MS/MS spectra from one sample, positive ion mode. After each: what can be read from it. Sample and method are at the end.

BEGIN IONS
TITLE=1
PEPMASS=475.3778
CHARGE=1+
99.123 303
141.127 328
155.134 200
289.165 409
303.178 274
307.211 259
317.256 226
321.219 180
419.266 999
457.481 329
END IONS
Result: Tentative composition C30H51O4+. A better scan would help confirm this. Much of the strong signal is not assigned to this ion. Observed at 50.7 min.

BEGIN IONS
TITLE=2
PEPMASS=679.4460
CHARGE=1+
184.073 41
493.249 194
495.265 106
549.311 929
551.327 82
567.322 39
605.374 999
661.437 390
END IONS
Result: Losses from the precursor: H2O to 661.437. Candidate ion formulas, none certain: C42H64O5P+ (score 0.55, explains 100%); C32H63N4O11+ (score 0.23, explains 100%). Top candidate: [M+H]+ of C42H63O5P. Assuming C42H64O5P+: fragment formulas: 661.437 C42H62O4P+, 605.374 C38H54O4P+, 551.327 C34H48O4P+, 549.311 C34H46O4P+, 495.265 C30H40O4P+, 493.249 C30H38O4P+. Observed at 51.0 min.

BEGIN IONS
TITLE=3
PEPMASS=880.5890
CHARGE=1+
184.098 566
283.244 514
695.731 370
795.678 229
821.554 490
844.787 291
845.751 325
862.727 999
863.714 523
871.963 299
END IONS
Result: Tentative composition C45H87NO13P+. A better scan would help confirm this. Much of the strong signal is not assigned to this ion. Observed at 51.1 min.

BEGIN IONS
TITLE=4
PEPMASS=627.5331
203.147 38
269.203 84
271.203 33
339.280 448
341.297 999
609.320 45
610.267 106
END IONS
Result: Tentative composition C41H71O4+. A better scan would help confirm this. Much of the strong signal is not assigned to this ion. Observed at 51.2 min.

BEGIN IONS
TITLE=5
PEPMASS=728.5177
146.981 999 C2H5NaO4P+
184.073 188
441.237 37
523.471 544 C33H63O4+
545.452 879 C33H62NaO4+
669.443 582 C35H67NaO8P+ (C3H9N lost)
728.517 329 precursor
END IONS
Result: Likely formula C38H76NO8P ([M+Na]+, ion C38H76NNaO8P+). Class: Glycerophospholipids. Confidence 0.90. Observed at 51.3 min.

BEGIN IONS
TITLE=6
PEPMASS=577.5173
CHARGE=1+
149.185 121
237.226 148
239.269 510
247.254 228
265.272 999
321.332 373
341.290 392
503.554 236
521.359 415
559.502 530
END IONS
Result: Tentative composition C37H69O4+. Observed at 51.4 min.

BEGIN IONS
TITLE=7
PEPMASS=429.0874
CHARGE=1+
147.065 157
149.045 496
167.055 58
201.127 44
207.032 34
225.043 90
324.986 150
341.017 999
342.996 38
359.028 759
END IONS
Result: Reads as siloxane background ion. Confidence 0.95. Observed at 51.6 min.

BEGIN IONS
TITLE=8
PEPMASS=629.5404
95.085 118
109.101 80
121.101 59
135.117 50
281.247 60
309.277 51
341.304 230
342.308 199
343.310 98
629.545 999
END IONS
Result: Low-mass fragments fit 135.117 C10H15+, 121.101 C9H13+, 109.101 C8H13+, 95.085 C7H11+. Observed at 51.7 min.

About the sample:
Species: Homo sapiens
Instrument: LTQ Orbitrap Velos
Study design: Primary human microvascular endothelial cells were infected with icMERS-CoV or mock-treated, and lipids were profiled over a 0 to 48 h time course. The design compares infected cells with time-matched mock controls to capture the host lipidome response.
Extract: MPLEx chloroform phase (lipids)
Material: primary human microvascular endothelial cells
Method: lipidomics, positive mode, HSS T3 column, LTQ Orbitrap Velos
Time: 0 h
Treatment: icMERS-CoV infection
Data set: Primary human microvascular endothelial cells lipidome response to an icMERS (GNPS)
Tags: omics, lipidomics, MERS-CoV
